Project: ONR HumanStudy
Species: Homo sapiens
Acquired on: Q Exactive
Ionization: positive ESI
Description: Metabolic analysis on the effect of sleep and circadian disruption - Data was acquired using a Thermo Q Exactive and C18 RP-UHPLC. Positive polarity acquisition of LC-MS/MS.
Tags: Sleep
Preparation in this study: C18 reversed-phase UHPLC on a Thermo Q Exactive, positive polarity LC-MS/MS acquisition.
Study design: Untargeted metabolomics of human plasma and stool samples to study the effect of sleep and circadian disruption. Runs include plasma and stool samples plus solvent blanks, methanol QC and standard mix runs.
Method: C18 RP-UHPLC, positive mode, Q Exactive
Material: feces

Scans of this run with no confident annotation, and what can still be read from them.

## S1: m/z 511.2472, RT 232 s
81.070 -> 4 [C6H9+]; 83.050 -> 3 [C5H7O+]; 85.066 -> 3 [C5H9O+]; 93.070 -> 4 [C7H9+]; 95.049 -> 3 [C6H7O+]; 95.085 -> 4 [C7H11+]; 97.065 -> 4 [C6H9O+]; 97.101 -> 5 [C7H13+]; 99.044 -> 6 [C5H7O2+]; 107.085 -> 7 [C8H11+]; 109.065 -> 4 [C7H9O+]; 109.101 -> 4 [C8H13+]; 111.080 -> 3 [C7H11O+]; 119.085 -> 4 [C9H11+]; 121.101 -> 4; 123.080 -> 5; 125.096 -> 11; 127.077 -> 3 [C7H11O2+]; 135.081 -> 4; 137.061 -> 3; 143.107 -> 3 [C8H15O2+]; 149.096 -> 3; 153.091 -> 4 [C9H13O2+]; 163.112 -> 4 [C11H15O+]; 165.091 -> 4 [C10H13O2+]; 167.107 -> 4 [C10H15O2+]; 183.102 -> 5 [C10H15O3+]; 189.114 -> 5; 211.094 -> 4 [C9H16NaO4+]; 245.138 -> 6; 267.120 -> 52 [C12H20NaO5+]; 268.123 -> 8; 323.146 -> 23; 324.150 -> 4; 447.346 -> 3; 511.249 -> 100 [precursor]
Identity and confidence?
Ion formula probably C24H40NaO10+.

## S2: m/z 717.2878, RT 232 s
95.050 -> 4 [C6H7O+]; 125.097 -> 3; 131.051 -> 5; 137.060 -> 100 [C8H9O2+]; 138.065 -> 8; 145.028 -> 38 [C9H5O2+]; 146.034 -> 3; 149.060 -> 6 [C9H9O2+]; 151.075 -> 29 [C9H11O2+]; 161.060 -> 8 [C10H9O2+]; 163.075 -> 21 [C10H11O2+]; 167.072 -> 4; 175.075 -> 15 [C11H11O2+]; 177.055 -> 92 [C10H9O3+]; 177.093 -> 4; 178.058 -> 12; 181.052 -> 4; 187.078 -> 4; 189.094 -> 6; 191.070 -> 6 [C11H11O3+]; 195.067 -> 5; 203.109 -> 4; 213.094 -> 4; 227.106 -> 6 [C15H15O2+]; 255.101 -> 7 [C16H15O3+]; 285.112 -> 7 [C17H17O4+]; 287.127 -> 18 [C17H19O4+]; 299.132 -> 4; 313.147 -> 3; 351.166 -> 7 [C15H27O9+]; 447.356 -> 5; 475.221 -> 3; 493.232 -> 4
Annotation?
Likely formula C40H44O12 ([M+H]+, ion C40H45O12+).

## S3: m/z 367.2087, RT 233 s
67.054 -> 17 [C5H7+]; 71.049 -> 10 [C4H7O+]; 71.086 -> 17 [C5H11+]; 79.054 -> 11 [C6H7+]; 81.070 -> 19 [C6H9+]; 93.070 -> 21 [C7H9+]; 95.049 -> 11 [C6H7O+]; 95.085 -> 27 [C7H11+]; 97.101 -> 13 [C7H13+]; 99.044 -> 21 [C5H7O2+]; 99.080 -> 17 [C6H11O+]; 107.085 -> 21 [C8H11+]; 109.065 -> 10 [C7H9O+]; 109.101 -> 19 [C8H13+]; 111.080 -> 11 [C7H11O+]; 119.086 -> 14 [C9H11+]; 121.101 -> 14; 123.080 -> 14; 125.096 -> 19; 131.086 -> 10 [C10H11+]; 133.101 -> 16 [C10H13+]; 135.080 -> 10; 137.096 -> 12 [C9H13O+]; 145.101 -> 11 [C11H13+]; 147.117 -> 10 [C11H15+]; 149.096 -> 13; 151.112 -> 28 [C10H15O+]; 155.106 -> 14 [C9H15O2+]; 163.112 -> 14 [C11H15O+]; 177.127 -> 11 [C12H17O+ loss of C6H15NaO5]; 223.133 -> 11 [C13H19O3+ loss of C5H13NaO3]; 253.143 -> 9; 275.200 -> 30; 277.216 -> 12; 349.205 -> 10; 367.209 -> 100 [precursor]
What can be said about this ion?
Likely formula C18H32O6 ([M+Na]+, ion C18H32NaO6+).

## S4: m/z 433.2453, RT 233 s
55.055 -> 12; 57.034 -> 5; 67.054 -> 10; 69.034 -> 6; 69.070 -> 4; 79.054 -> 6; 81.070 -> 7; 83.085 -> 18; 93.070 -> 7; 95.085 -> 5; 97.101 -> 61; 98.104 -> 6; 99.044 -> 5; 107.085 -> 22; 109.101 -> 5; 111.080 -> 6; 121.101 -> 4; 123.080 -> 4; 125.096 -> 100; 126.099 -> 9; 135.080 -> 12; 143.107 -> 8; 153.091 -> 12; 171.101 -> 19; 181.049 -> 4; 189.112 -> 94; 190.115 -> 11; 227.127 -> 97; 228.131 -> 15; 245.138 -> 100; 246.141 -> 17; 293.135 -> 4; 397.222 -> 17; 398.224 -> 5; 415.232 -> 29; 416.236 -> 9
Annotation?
Likely magnesium adduct ion: MgC18H39N3O5S+.

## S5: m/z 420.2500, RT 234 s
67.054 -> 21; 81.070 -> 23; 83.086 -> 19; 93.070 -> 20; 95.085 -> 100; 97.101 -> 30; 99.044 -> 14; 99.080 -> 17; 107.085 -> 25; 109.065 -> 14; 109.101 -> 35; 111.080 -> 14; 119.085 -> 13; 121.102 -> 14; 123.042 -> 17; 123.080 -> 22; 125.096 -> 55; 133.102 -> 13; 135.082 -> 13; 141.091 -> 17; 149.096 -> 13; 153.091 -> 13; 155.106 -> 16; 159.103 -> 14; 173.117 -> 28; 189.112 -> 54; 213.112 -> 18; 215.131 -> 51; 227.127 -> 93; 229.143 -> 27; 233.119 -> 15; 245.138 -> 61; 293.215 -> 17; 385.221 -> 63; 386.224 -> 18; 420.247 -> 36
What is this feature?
Small ions: 133.102 C10H13+, 119.085 C9H11+, 109.101 C8H13+, 107.085 C8H11+, 97.101 C7H13+, 95.085 C7H11+, 93.070 C7H9+, 83.086 C6H11+, 81.070 C6H9+, 67.054 C5H7+.

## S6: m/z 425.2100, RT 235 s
71.049 -> 48 [C4H7O+]; 81.070 -> 53 [C6H9+]; 83.049 -> 44 [C5H7O+]; 93.070 -> 53 [C7H9+]; 95.050 -> 31 [C6H7O+]; 95.085 -> 81 [C7H11+]; 97.065 -> 44 [C6H9O+]; 99.044 -> 73 [C5H7O2+]; 99.080 -> 35 [C6H11O+]; 107.050 -> 32 [C7H7O+]; 107.085 -> 69 [C8H11+]; 109.065 -> 55 [C7H9O+]; 109.101 -> 56 [C8H13+]; 111.080 -> 53 [C7H11O+]; 119.086 -> 57 [C9H11+]; 121.066 -> 31 [C8H9O+]; 121.101 -> 43; 123.080 -> 76; 125.096 -> 100; 133.101 -> 39 [C10H13+]; 135.082 -> 32; 135.117 -> 35 [C10H15+]; 137.096 -> 53 [C9H13O+]; 141.091 -> 34 [C8H13O2+]; 149.096 -> 39; 151.077 -> 32; 153.091 -> 39 [C9H13O2+]; 155.108 -> 31; 163.111 -> 48 [C11H15O+]; 165.091 -> 56 [C10H13O2+]; 181.084 -> 60 [C8H14NaO3+]; 211.094 -> 56 [C9H16NaO4+]; 227.131 -> 36; 237.109 -> 43 [C11H18NaO4+ loss of C9H16O4]; 267.120 -> 55 [C12H20NaO5+ loss of C8H14O3]; 267.160 -> 36 [C15H23O4+ loss of C5H11NaO4]
Annotation?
Ion formula probably C20H34NaO8+. This ion alone may not settle the call.

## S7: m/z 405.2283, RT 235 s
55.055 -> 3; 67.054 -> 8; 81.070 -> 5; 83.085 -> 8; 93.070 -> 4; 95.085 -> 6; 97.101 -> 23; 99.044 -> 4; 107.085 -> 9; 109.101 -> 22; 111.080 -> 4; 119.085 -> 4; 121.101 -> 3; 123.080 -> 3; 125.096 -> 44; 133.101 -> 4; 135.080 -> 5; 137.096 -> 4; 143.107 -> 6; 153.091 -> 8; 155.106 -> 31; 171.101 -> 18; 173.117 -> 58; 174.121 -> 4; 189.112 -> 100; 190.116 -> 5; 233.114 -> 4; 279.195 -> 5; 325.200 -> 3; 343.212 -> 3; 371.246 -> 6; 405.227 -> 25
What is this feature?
Candidate ion formulas, none certain: C24H29N4O2+, score 0.25; C23H33O6+, score 0.15. Small ions: 109.101 C8H13+, 107.085 C8H11+, 97.101 C7H13+, 95.085 C7H11+, 83.085 C6H11+, 81.070 C6H9+, 67.054 C5H7+.

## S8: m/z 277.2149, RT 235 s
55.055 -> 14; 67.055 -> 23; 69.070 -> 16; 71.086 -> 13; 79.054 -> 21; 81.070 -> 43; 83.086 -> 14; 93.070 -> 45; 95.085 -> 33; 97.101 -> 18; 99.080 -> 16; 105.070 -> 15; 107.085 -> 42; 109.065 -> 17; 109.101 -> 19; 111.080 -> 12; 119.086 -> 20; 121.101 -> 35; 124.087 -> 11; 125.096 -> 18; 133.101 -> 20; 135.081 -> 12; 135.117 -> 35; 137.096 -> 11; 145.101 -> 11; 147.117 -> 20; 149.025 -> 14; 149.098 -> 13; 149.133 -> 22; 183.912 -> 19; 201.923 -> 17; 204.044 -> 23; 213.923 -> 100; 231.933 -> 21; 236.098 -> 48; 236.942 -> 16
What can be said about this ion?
Small ions: 149.133 C11H17+, 147.117 C11H15+, 145.101 C11H13+, 135.117 C10H15+, 133.101 C10H13+, 119.086 C9H11+, 109.101 C8H13+, 107.085 C8H11+, 105.070 C8H9+, 97.101 C7H13+, 95.085 C7H11+, 93.070 C7H9+, 83.086 C6H11+, 81.070 C6H9+, 79.054 C6H7+, 71.086 C5H11+, 69.070 C5H9+, 67.055 C5H7+, 55.055 C4H7+.

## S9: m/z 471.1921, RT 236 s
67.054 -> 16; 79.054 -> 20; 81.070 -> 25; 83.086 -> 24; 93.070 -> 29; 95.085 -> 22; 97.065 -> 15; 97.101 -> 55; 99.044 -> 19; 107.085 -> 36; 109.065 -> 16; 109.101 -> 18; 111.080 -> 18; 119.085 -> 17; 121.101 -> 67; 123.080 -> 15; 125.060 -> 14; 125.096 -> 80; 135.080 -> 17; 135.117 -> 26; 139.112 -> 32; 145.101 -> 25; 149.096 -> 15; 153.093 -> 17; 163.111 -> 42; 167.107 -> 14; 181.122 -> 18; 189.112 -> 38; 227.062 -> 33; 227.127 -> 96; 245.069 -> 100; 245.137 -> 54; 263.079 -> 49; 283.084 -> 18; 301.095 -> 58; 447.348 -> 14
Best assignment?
Small ions: 145.101 C11H13+, 135.117 C10H15+, 119.085 C9H11+, 109.101 C8H13+, 107.085 C8H11+, 97.101 C7H13+, 95.085 C7H11+, 93.070 C7H9+, 83.086 C6H11+, 81.070 C6H9+, 79.054 C6H7+, 67.054 C5H7+.

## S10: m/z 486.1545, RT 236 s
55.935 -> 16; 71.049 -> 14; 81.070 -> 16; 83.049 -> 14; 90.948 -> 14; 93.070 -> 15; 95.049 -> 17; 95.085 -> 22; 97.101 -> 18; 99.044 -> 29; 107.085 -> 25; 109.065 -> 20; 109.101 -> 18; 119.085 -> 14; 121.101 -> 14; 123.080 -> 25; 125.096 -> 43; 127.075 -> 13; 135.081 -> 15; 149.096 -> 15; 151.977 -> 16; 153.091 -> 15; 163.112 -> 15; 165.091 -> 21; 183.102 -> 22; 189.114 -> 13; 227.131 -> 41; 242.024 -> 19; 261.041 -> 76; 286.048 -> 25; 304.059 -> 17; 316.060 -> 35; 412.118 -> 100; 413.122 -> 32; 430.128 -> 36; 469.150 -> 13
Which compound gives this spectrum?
Candidate ion formulas, none certain: C28H24NO7+, score 0.15. Small ions: 119.085 C9H11+, 109.101 C8H13+, 107.085 C8H11+, 97.101 C7H13+, 95.085 C7H11+, 93.070 C7H9+, 81.070 C6H9+.

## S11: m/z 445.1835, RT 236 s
67.054 -> 4; 69.034 -> 11 [C4H5O+]; 71.049 -> 5 [C4H7O+]; 81.070 -> 4; 83.049 -> 7 [C5H7O+]; 93.070 -> 6 [C7H9+]; 95.049 -> 4; 95.085 -> 8 [C7H11+]; 97.065 -> 4; 99.044 -> 8 [C5H7O2+]; 107.085 -> 9 [C8H11+]; 109.065 -> 5 [C7H9O+]; 109.101 -> 4 [C8H13+]; 111.045 -> 4; 119.086 -> 100 [C9H11+]; 120.089 -> 8; 121.101 -> 5; 123.080 -> 6; 125.096 -> 9; 129.055 -> 4; 133.065 -> 7 [C9H9O+]; 135.080 -> 7; 137.096 -> 4; 147.067 -> 5; 149.060 -> 11 [C9H9O2+]; 149.096 -> 4; 151.075 -> 4 [C9H11O2+]; 163.111 -> 6 [C11H15O+]; 165.055 -> 4 [C9H9O3+]; 165.093 -> 4; 189.114 -> 4; 203.127 -> 5 [C10H19O4+]; 205.125 -> 4; 223.132 -> 8 [C13H19O3+]; 227.127 -> 11 [C12H19O4+]; 411.236 -> 7
Best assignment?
Likely formula C24H28O8 ([M+H]+, ion C24H29O8+). A better scan would help confirm this.

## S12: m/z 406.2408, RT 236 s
55.055 -> 3; 67.054 -> 9 [C5H7+]; 81.070 -> 5 [C6H9+]; 83.086 -> 6 [C6H11+]; 93.070 -> 4 [C7H9+]; 95.085 -> 5 [C7H11+]; 97.101 -> 22 [C7H13+]; 107.085 -> 8 [C8H11+]; 109.101 -> 23 [C8H13+]; 111.080 -> 4; 119.085 -> 4; 121.101 -> 3; 125.096 -> 39; 126.099 -> 3; 135.081 -> 4; 137.096 -> 4; 143.107 -> 4 [C8H15O2+]; 153.091 -> 6 [C9H13O2+]; 155.107 -> 29 [C9H15O2+]; 156.110 -> 3; 171.101 -> 19 [C9H15O3+]; 173.117 -> 57 [C9H17O3+]; 174.120 -> 6; 189.112 -> 100 [C9H17O4+]; 190.115 -> 11; 233.115 -> 4; 325.199 -> 3
Identity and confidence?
Likely formula C19H32O8 ([M+NH4]+, ion C19H36NO8+). A better scan would help confirm this.
Chance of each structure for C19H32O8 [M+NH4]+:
9-(8-carboxyoctanoyloxymethoxy)-9-oxononanoic acid, O=C(O)CCCCCCCC(=O)OCOC(=O)CCCCCCCC(=O)O, p=0.16
O=C(O)CCCCCCCC(=O)OC(CCCCCCCC(=O)O)C(=O)O (in silico), p=0.03
something else, p=0.81

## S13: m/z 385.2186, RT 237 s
55.055 -> 15 [C4H7+]; 67.055 -> 29 [C5H7+]; 71.086 -> 12 [C5H11+]; 79.054 -> 15 [C6H7+]; 81.070 -> 31 [C6H9+]; 83.086 -> 27 [C6H11+]; 93.070 -> 23 [C7H9+]; 95.085 -> 100 [C7H11+]; 97.101 -> 41 [C7H13+]; 99.044 -> 26 [C5H7O2+]; 99.080 -> 16 [C6H11O+]; 107.085 -> 33 [C8H11+]; 109.065 -> 13 [C7H9O+]; 109.101 -> 26 [C8H13+]; 111.080 -> 22 [C7H11O+]; 119.085 -> 20 [C9H11+]; 121.101 -> 15; 123.080 -> 18; 125.096 -> 55; 133.101 -> 20 [C10H13+]; 135.081 -> 15; 137.096 -> 13 [C9H13O+]; 141.091 -> 14 [C8H13O2+]; 145.101 -> 12 [C11H13+]; 147.117 -> 13 [C11H15+]; 149.096 -> 18; 153.091 -> 13 [C9H13O2+]; 155.107 -> 13 [C9H15O2+]; 189.112 -> 33 [C9H17O4+ loss of C11H16O3]; 205.122 -> 12 [C13H17O2+ loss of C7H16O5]; 223.132 -> 13 [C13H19O3+ loss of C7H14O4]; 227.128 -> 25 [C12H19O4+ loss of C8H14O3]; 275.199 -> 24 [C18H27O2+ loss of C2H6O5]; 333.210 -> 13; 367.253 -> 16; 385.221 -> 30 [precursor]
Identity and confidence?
Ion formula probably C20H33O7+. This ion alone may not settle the call.

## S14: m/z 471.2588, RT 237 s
55.055 -> 15 [C4H7+]; 67.054 -> 16 [C5H7+]; 81.070 -> 19 [C6H9+]; 83.085 -> 22 [C6H11+]; 93.070 -> 23 [C7H9+]; 95.085 -> 20 [C7H11+]; 97.101 -> 48 [C7H13+]; 99.044 -> 17 [C5H7O2+]; 107.085 -> 27 [C8H11+]; 109.065 -> 12 [C7H9O+]; 109.101 -> 18 [C8H13+]; 111.044 -> 19 [C6H7O2+]; 111.080 -> 15 [C7H11O+]; 119.086 -> 13 [C9H11+]; 121.101 -> 37; 123.081 -> 12; 125.096 -> 72; 135.080 -> 14; 135.117 -> 19 [C10H15+]; 139.112 -> 20 [C9H15O+]; 145.101 -> 17 [C11H13+]; 149.096 -> 15; 153.091 -> 15 [C9H13O2+]; 163.112 -> 40 [C11H15O+]; 181.122 -> 33 [C11H17O2+]; 189.112 -> 37 [C9H17O4+]; 191.107 -> 29 [C12H15O2+]; 209.117 -> 16 [C12H17O3+]; 227.127 -> 100 [C12H19O4+]; 228.131 -> 16; 245.069 -> 30; 245.137 -> 34 [C12H21O5+]; 263.079 -> 14; 283.153 -> 12 [C15H23O5+ loss of C9H16O4]; 301.095 -> 18; 447.347 -> 12
Which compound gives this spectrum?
Likely formula C24H38O9 ([M+H]+, ion C24H39O9+).

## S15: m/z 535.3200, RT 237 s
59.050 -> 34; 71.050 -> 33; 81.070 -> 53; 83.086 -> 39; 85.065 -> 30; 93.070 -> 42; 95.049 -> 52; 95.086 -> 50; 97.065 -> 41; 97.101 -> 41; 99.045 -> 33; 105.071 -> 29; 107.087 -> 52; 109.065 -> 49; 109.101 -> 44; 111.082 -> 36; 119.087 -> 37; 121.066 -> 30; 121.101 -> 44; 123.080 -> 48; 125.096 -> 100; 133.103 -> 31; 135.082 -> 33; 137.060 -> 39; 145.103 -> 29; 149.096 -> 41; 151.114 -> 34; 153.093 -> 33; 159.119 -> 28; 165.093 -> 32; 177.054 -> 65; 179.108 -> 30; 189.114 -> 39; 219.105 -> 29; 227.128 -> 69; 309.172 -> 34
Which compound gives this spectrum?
Candidate ion formulas, none certain: C29H47N2O5S+, score 0.11. Small ions: 111.082 C7H11O+, 109.101 C8H13+, 107.087 C8H11+, 105.071 C8H9+, 97.101 C7H13+, 95.086 C7H11+, 93.070 C7H9+, 83.086 C6H11+, 81.070 C6H9+, 59.050 C3H7O+.

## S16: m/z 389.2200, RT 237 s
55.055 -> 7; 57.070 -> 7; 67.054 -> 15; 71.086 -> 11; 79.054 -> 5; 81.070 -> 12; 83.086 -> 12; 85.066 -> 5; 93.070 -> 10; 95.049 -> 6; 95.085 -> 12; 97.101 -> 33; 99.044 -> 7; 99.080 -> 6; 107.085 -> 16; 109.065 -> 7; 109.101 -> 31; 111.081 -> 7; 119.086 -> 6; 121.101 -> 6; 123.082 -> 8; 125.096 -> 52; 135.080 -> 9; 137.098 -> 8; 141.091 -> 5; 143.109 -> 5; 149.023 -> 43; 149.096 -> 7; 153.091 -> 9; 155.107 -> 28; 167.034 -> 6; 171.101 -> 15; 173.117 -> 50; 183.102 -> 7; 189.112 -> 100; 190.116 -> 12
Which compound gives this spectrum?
Small ions: 119.086 C9H11+, 109.101 C8H13+, 107.085 C8H11+, 97.101 C7H13+, 95.085 C7H11+, 93.070 C7H9+, 83.086 C6H11+, 81.070 C6H9+, 79.054 C6H7+, 71.086 C5H11+, 67.054 C5H7+, 57.070 C4H9+, 55.055 C4H7+.
